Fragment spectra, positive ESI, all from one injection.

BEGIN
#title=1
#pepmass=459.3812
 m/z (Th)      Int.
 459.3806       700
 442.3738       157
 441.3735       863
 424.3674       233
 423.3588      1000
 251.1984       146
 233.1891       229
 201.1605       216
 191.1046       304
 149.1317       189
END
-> Tentative composition C30H51O3+. This ion alone may not settle the call. Retention 586 s.

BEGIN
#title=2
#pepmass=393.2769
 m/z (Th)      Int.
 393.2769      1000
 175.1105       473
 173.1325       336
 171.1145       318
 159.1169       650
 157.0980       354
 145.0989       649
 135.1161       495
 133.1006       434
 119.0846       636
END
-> The ion is C27H37O2+. Retention 590 s.

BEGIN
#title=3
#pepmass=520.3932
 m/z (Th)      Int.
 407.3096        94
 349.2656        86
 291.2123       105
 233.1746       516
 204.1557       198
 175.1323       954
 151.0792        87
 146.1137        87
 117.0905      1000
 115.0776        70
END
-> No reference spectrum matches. Tentative formulas, best first: C26H54N3O7+ (score 0.17, explains 47%). Small ions: 117.0905 C6H13O2+. Retention 597 s.

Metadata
Sample origin: Euphorbia hirta
Acquired on: Maxis II q-TOF
Preparation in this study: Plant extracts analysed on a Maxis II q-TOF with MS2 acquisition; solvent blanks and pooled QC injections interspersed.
Data set: Various plant parts
Repository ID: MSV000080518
